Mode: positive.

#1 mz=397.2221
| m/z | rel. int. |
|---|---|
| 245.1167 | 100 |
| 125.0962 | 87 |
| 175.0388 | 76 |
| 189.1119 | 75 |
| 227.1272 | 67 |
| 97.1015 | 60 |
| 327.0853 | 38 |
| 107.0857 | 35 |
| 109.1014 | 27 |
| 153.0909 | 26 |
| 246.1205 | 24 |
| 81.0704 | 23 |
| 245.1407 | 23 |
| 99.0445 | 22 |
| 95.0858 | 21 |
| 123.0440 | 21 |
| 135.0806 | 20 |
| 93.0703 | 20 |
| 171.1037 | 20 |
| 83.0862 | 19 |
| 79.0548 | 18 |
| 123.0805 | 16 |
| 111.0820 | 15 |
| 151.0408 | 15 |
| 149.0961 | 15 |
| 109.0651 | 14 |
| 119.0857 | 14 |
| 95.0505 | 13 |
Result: Small ions: 119.0857 C9H11+, 109.1014 C8H13+, 109.0651 C7H9O+, 107.0857 C8H11+, 99.0445 C5H7O2+, 97.1015 C7H13+, 95.0858 C7H11+, 93.0703 C7H9+, 83.0862 C6H11+, 81.0704 C6H9+, 79.0548 C6H7+. Tentative formulas, best first: C21H33O7+, score 0.42. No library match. tR 240 s.

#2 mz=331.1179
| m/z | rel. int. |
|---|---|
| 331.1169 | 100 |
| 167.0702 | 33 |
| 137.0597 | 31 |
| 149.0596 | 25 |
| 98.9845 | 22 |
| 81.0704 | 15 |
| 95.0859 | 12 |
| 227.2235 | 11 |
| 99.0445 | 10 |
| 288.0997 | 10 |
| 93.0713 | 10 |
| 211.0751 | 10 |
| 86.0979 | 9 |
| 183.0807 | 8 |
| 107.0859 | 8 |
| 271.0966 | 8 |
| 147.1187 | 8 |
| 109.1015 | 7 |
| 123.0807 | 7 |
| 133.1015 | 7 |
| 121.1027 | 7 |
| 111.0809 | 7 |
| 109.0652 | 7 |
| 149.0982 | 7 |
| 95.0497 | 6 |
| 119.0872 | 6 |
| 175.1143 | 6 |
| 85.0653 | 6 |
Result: Neutral losses: C2H4O2 to 271.0966. Small ions: 133.1015 C10H13+, 111.0809 C7H11O+, 109.1015 C8H13+, 109.0652 C7H9O+, 107.0859 C8H11+, 99.0445 C5H7O2+, 95.0859 C7H11+, 95.0497 C6H7O+, 85.0653 C5H9O+, 81.0704 C6H9+. No confident formula. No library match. tR 241 s.

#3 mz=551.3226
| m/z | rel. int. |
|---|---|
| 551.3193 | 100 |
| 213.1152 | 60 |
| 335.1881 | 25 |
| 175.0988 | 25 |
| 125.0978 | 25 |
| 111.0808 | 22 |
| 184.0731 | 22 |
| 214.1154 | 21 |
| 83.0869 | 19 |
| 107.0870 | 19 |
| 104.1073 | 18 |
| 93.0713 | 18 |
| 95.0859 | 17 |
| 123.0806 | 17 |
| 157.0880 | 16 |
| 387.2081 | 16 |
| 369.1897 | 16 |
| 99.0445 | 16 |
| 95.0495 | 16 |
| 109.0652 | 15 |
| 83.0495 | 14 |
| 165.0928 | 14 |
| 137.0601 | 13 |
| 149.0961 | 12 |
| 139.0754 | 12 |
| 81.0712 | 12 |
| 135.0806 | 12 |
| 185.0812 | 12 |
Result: Small ions: 111.0808 C7H11O+, 109.0652 C7H9O+, 104.1073 C5H14NO+, 99.0445 C5H7O2+, 95.0859 C7H11+, 95.0495 C6H7O+, 83.0495 C5H7O+. Often a marker: 104.1073 (choline); isomers are possible. No confident formula. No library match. tR 243 s.

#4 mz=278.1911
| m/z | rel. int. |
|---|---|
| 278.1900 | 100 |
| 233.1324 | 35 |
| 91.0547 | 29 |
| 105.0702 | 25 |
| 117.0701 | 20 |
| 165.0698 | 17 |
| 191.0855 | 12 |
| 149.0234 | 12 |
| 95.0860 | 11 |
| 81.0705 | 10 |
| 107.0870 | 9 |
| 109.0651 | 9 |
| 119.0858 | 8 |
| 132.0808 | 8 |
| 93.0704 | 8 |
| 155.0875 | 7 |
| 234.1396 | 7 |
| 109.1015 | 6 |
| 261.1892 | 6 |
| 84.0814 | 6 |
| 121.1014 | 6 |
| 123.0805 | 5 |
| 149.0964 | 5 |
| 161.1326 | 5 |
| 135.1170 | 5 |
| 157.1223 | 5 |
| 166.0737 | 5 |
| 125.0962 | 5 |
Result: Best ion formula, uncertain: C20H24N+. Class: Dibenzocycloheptenes. (p = 0.86). tR 244 s.
Assigned peaks: 81.0705 C6H9+ | 84.0814 C5H10N+ | 91.0547 C7H7+ | 93.0704 C7H9+ | 95.0860 C7H11+ | 105.0702 C8H9+ | 109.1015 C8H13+ | 117.0701 C9H9+ | 119.0858 C9H11+ | 121.1014 C9H13+ | 132.0808 C9H10N+ | 135.1170 C10H15+ | 161.1326 C12H17+ | 165.0698 C13H9+ | 191.0855 C15H11+ | 233.1324 C18H17+ | 278.1900 C20H24N+ (precursor)

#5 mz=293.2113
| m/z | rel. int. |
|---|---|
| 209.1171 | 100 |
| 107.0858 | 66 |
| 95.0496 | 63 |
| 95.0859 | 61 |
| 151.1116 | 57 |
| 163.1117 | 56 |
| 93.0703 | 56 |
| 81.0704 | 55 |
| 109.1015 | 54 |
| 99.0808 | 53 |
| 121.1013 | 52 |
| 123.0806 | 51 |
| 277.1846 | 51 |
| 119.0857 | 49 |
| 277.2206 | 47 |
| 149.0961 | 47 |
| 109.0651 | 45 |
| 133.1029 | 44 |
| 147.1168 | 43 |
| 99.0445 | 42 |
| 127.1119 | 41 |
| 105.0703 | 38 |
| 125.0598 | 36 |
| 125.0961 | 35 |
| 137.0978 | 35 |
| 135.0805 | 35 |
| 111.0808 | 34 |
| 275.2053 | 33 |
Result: Tentative formulas, best first: C18H29O3+, score 0.72. Under C18H29O3+: peaks explained: 209.1171 C12H17O3+, 163.1117 C11H15O+, 151.1116 C10H15O+, 149.0961 C10H13O+, 147.1168 C11H15+, 127.1119 C8H15O+, 125.0598 C7H9O2+, 121.1013 C9H13+, 119.0857 C9H11+, 111.0808 C7H11O+, 109.1015 C8H13+, 109.0651 C7H9O+, 107.0858 C8H11+, 105.0703 C8H9+, 99.0808 C6H11O+, 99.0445 C5H7O2+, 95.0859 C7H11+, 95.0496 C6H7O+, 93.0703 C7H9+, 81.0704 C6H9+. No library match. tR 245 s.

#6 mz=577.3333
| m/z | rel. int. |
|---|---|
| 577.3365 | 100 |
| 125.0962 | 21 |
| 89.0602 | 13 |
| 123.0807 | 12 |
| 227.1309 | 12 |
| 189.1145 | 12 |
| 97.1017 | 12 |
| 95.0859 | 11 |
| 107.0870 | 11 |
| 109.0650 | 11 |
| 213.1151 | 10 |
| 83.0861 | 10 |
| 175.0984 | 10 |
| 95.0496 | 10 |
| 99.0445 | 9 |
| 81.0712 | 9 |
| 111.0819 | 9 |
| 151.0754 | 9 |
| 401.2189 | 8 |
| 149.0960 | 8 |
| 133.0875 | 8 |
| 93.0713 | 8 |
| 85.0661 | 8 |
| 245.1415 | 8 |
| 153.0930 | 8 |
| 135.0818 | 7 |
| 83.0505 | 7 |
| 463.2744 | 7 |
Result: Small ions: 109.0650 C7H9O+, 99.0445 C5H7O2+, 97.1017 C7H13+, 95.0859 C7H11+, 95.0496 C6H7O+, 89.0602 C4H9O2+, 83.0861 C6H11+. Often a marker: 89.0602 (polyethylene glycol unit); isomers are possible. No confident formula. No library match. tR 245 s.

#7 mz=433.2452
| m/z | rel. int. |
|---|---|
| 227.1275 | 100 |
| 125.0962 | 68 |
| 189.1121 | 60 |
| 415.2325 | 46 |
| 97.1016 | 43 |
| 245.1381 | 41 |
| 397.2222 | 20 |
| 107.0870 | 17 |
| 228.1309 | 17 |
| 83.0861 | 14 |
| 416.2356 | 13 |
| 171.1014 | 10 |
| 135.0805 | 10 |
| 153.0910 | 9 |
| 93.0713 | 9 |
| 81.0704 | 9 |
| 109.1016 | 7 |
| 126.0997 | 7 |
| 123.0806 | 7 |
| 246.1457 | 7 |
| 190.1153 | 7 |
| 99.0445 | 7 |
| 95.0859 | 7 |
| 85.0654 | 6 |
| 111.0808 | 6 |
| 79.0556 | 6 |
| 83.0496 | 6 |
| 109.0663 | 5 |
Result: Probably not a sample metabolite as such: magnesium adduct ion, MgC18H39N3O5S+. (p = 0.54). tR 246 s.

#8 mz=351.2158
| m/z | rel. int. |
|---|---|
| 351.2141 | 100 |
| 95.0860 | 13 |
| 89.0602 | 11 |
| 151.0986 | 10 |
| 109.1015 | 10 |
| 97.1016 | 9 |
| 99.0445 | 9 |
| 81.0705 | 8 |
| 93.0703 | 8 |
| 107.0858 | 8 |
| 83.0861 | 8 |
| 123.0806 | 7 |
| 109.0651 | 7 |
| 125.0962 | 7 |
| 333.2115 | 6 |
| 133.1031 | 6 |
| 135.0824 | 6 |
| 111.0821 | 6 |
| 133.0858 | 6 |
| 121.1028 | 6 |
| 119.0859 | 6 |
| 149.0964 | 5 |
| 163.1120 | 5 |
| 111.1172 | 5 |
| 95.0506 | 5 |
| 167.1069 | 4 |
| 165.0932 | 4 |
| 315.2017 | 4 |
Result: Small ions: 149.0964 C10H13O+, 119.0859 C9H11+, 111.1172 C8H15+, 109.1015 C8H13+, 109.0651 C7H9O+, 107.0858 C8H11+, 99.0445 C5H7O2+, 97.1016 C7H13+, 95.0860 C7H11+, 93.0703 C7H9+, 89.0602 C4H9O2+, 83.0861 C6H11+, 81.0705 C6H9+. Often a marker: 89.0602 (polyethylene glycol unit); isomers are possible. No confident formula. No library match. tR 247 s.

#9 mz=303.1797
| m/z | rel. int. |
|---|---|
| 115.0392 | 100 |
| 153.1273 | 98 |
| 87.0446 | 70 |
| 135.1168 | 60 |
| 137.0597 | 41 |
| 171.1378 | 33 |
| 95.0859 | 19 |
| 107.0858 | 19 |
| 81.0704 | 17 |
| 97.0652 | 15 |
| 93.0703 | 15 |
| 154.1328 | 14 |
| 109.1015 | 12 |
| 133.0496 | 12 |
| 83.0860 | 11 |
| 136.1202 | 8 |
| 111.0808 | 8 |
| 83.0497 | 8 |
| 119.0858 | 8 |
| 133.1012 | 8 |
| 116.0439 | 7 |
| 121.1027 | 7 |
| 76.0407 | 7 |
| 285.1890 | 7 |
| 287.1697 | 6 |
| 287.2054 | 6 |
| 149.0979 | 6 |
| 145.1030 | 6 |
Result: Likely formula C15H26O6 ([M+H]+, ion C15H27O6+). (p = 0.79). tR 247 s.
Assigned peaks: 81.0704 C6H9+ | 83.0497 C5H7O+ | 83.0860 C6H11+ | 87.0446 C4H7O2+ | 93.0703 C7H9+ | 95.0859 C7H11+ | 97.0652 C6H9O+ | 107.0858 C8H11+ | 109.1015 C8H13+ | 111.0808 C7H11O+ | 115.0392 C5H7O3+ | 119.0858 C9H11+ | 133.0496 C5H9O4+ | 133.1012 C10H13+ | 135.1168 C10H15+ | 137.0597 C8H9O2+ | 153.1273 C10H17O+ | 171.1378 C10H19O2+

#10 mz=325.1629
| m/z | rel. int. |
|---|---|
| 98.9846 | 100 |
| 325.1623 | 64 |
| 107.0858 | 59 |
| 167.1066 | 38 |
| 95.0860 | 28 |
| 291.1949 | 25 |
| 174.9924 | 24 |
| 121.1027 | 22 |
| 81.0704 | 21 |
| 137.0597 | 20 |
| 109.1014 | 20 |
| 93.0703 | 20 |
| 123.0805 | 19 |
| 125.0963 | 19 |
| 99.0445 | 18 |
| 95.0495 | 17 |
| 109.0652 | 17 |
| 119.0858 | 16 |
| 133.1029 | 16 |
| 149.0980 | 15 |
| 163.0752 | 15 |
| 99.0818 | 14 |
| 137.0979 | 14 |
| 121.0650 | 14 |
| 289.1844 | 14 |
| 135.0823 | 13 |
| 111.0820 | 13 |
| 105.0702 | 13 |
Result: Best ion formula, uncertain: C15H26NaO6+. This ion alone may not settle the call. (p = 0.69). tR 248 s.
Assigned peaks: 81.0704 C6H9+ | 93.0703 C7H9+ | 95.0495 C6H7O+ | 95.0860 C7H11+ | 99.0445 C5H7O2+ | 105.0702 C8H9+ | 107.0858 C8H11+ | 109.0652 C7H9O+ | 109.1014 C8H13+ | 119.0858 C9H11+ | 121.0650 C8H9O+ | 137.0597 C8H9O2+ | 163.0752 C10H11O2+ | 167.1066 C10H15O2+ | 325.1623 C15H26NaO6+ (precursor)

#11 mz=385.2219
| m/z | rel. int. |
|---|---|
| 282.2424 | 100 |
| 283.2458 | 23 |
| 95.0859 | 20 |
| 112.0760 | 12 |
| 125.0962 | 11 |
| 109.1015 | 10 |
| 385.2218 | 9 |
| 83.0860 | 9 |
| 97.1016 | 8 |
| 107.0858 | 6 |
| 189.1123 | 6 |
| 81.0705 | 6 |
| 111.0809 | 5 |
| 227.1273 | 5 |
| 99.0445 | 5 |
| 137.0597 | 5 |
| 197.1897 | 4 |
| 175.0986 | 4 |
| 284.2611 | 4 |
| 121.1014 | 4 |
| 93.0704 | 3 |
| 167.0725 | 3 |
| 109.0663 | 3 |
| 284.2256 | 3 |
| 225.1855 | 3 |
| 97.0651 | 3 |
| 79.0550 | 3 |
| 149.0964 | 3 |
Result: Best ion formula, uncertain: C20H33O7+. This ion alone may not settle the call. Much of the strong signal is not assigned to this ion. tR 249 s.

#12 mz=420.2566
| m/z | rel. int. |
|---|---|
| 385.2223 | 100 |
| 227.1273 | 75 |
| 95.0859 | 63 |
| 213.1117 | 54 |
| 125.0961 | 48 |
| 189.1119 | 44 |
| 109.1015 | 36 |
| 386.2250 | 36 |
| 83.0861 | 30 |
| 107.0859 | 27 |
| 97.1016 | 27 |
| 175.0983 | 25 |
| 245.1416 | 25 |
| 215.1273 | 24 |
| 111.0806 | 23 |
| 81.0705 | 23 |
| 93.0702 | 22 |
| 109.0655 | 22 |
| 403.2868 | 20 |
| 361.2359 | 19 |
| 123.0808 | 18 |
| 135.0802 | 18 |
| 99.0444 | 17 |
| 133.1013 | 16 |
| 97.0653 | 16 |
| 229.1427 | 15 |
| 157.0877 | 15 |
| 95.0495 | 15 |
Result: Best ion formula, uncertain: C20H38NO8+. tR 249 s.
Assigned peaks: 81.0705 C6H9+ | 83.0861 C6H11+ | 93.0702 C7H9+ | 95.0495 C6H7O+ | 95.0859 C7H11+ | 97.0653 C6H9O+ | 97.1016 C7H13+ | 99.0444 C5H7O2+ | 107.0859 C8H11+ | 109.0655 C7H9O+ | 109.1015 C8H13+ | 111.0806 C7H11O+ | 133.1013 C10H13+ | 189.1119 C9H17O4+ | 213.1117 C11H17O4+ | 215.1273 C11H19O4+ | 227.1273 C12H19O4+ | 385.2223 C20H33O7+

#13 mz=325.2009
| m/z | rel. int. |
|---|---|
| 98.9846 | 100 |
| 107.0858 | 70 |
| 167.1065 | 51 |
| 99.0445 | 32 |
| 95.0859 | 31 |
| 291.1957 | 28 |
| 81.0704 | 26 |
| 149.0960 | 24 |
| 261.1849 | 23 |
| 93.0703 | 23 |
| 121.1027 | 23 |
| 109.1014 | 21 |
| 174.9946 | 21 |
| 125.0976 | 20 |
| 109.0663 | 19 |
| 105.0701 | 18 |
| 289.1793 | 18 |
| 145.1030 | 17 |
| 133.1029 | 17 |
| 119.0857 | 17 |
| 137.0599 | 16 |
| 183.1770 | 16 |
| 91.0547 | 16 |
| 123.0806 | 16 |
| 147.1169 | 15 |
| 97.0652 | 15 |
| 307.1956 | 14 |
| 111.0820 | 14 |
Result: Best ion formula, uncertain: C18H29O5+. (p = 0.81). tR 249 s.
Assigned peaks: 81.0704 C6H9+ | 91.0547 C7H7+ | 93.0703 C7H9+ | 95.0859 C7H11+ | 97.0652 C6H9O+ | 99.0445 C5H7O2+ | 105.0701 C8H9+ | 107.0858 C8H11+ | 109.1014 C8H13+ | 119.0857 C9H11+ | 137.0599 C8H9O2+ | 147.1169 C11H15+ | 149.0960 C10H13O+ | 167.1065 C10H15O2+ | 261.1849 C17H25O2+ | 289.1793 C18H25O3+

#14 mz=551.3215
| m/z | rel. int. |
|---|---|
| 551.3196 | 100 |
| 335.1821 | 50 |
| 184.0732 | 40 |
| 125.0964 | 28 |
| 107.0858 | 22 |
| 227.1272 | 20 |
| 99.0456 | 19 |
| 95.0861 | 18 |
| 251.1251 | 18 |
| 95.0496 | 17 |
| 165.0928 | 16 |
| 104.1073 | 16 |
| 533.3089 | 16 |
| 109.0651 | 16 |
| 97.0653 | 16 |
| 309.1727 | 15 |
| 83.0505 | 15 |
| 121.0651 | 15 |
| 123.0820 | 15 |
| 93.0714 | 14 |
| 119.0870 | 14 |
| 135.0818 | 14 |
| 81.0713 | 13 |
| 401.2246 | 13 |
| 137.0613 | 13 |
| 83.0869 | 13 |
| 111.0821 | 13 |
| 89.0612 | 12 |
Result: Small ions: 121.0651 C8H9O+, 109.0651 C7H9O+, 107.0858 C8H11+, 104.1073 C5H14NO+, 97.0653 C6H9O+, 95.0861 C7H11+, 95.0496 C6H7O+. Often a marker: 104.1073 (choline); isomers are possible. No confident formula. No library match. tR 250 s.

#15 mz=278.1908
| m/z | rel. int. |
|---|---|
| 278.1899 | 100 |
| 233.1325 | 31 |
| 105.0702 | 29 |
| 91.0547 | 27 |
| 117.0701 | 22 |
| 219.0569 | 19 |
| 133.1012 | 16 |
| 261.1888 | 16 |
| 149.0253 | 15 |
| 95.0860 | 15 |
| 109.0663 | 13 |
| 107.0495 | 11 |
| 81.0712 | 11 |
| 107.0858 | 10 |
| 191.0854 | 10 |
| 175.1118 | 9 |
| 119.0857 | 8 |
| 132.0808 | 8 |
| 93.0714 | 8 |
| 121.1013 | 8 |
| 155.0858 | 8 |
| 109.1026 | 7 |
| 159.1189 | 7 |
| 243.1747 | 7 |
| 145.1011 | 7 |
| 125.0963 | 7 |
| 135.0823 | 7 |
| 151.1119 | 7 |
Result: Best ion formula, uncertain: C20H24N+. (p = 0.86). tR 250 s.
Assigned peaks: 91.0547 C7H7+ | 95.0860 C7H11+ | 105.0702 C8H9+ | 107.0858 C8H11+ | 117.0701 C9H9+ | 119.0857 C9H11+ | 121.1013 C9H13+ | 132.0808 C9H10N+ | 133.1012 C10H13+ | 145.1011 C11H13+ | 155.0858 C12H11+ | 191.0854 C15H11+ | 233.1325 C18H17+ | 278.1899 C20H24N+ (precursor)

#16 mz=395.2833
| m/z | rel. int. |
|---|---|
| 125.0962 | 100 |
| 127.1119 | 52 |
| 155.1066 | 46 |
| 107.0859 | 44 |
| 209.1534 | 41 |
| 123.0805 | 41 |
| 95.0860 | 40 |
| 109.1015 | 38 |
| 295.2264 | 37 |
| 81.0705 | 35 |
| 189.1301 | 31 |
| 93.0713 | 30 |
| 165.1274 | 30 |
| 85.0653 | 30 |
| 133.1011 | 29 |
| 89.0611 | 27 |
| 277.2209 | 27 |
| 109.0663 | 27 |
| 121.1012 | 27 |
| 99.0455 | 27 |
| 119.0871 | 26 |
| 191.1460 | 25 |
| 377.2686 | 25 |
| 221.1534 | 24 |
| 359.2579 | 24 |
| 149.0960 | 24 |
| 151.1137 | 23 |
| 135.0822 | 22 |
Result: Small ions: 133.1011 C10H13+, 127.1119 C8H15O+, 121.1012 C9H13+, 109.1015 C8H13+, 107.0859 C8H11+, 95.0860 C7H11+, 85.0653 C5H9O+, 81.0705 C6H9+. No confident formula. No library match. tR 252 s.

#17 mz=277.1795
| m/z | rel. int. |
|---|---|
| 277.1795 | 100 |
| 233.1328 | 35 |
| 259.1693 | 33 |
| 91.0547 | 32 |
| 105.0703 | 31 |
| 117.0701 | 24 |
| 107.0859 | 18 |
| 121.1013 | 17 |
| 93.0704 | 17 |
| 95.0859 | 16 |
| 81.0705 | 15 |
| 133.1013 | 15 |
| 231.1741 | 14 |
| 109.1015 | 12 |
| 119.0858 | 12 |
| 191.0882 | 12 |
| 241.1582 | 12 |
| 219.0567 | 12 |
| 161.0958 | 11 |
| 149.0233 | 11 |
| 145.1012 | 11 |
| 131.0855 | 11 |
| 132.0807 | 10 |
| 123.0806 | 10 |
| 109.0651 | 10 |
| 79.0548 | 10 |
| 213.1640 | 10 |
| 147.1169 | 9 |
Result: Neutral losses: H2O to 259.1693, 2 H2O to 241.1582, CH2O2 to 231.1741, CH2O2 + H2O to 213.1640. Small ions: 147.1169 C11H15+, 145.1012 C11H13+, 133.1013 C10H13+, 131.0855 C10H11+, 121.1013 C9H13+, 119.0858 C9H11+, 117.0701 C9H9+, 109.1015 C8H13+, 109.0651 C7H9O+, 107.0859 C8H11+, 105.0703 C8H9+, 95.0859 C7H11+, 93.0704 C7H9+, 91.0547 C7H7+, 81.0705 C6H9+, 79.0548 C6H7+. Often a marker: 91.0547 (benzyl or tropylium); isomers are possible. No confident formula. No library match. tR 252 s.

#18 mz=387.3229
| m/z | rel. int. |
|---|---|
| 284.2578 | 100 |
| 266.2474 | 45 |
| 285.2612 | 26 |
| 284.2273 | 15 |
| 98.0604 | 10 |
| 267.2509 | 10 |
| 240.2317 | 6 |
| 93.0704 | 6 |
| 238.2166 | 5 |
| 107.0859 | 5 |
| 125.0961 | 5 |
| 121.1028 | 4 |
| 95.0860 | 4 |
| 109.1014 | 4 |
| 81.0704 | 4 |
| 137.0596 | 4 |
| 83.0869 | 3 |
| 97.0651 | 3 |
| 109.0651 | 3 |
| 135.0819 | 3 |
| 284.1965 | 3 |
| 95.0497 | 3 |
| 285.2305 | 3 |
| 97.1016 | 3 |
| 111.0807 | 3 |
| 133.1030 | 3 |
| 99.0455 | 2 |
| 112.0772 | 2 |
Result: Likely formula C21H42N2O4 ([M+H]+, ion C21H43N2O4+). Class: Carboxylic acids and derivatives. (p = 0.79). tR 252 s.
Possible structures for C21H42N2O4 [M+H]+ (probability): CCCCCCCCCCCC(O)CC(=O)NCCC[N+](C)(C)CC(=O)[O-] (in silico): 0.07 | C[N+](C)(CCCNC(=O)CCCCCCCCCCCCCO)CC(=O)[O-] (in silico): 0.03 | other: 0.90
Assigned peaks: 93.0704 C7H9+ | 95.0860 C7H11+ | 98.0604 C5H8NO+ | 107.0859 C8H11+ | 109.1014 C8H13+ | 238.2166 C15H28NO+ | 240.2317 C15H30NO+ | 266.2474 C17H32NO+ | 284.2578 C17H34NO2+

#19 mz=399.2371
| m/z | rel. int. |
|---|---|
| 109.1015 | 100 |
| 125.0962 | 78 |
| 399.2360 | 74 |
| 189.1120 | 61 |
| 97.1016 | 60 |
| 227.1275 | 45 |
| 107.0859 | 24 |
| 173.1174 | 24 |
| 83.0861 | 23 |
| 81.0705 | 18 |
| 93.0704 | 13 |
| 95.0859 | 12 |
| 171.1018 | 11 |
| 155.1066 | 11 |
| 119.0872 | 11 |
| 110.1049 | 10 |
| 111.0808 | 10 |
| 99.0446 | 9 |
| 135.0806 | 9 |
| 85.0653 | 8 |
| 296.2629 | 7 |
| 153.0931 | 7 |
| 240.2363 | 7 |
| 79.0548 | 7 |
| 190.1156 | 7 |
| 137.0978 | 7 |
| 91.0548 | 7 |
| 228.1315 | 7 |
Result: Tentative formulas, best first: C21H35O7+, score 0.80. Under C21H35O7+: fragment formulas: 227.1275 C12H19O4+, 189.1120 C9H17O4+, 173.1174 C9H17O3+, 171.1018 C9H15O3+, 155.1066 C9H15O2+, 111.0808 C7H11O+, 109.1015 C8H13+, 107.0859 C8H11+, 99.0446 C5H7O2+, 97.1016 C7H13+, 95.0859 C7H11+, 93.0704 C7H9+, 91.0548 C7H7+, 85.0653 C5H9O+, 83.0861 C6H11+, 81.0705 C6H9+, 79.0548 C6H7+. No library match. tR 261 s.

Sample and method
Listed for the study as a whole: Homo sapiens, environmental samples
Mass spectrometer: Orbitrap (Q-Exactive)
Preparation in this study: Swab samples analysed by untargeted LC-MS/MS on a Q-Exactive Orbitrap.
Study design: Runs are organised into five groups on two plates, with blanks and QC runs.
Sample: material: swab
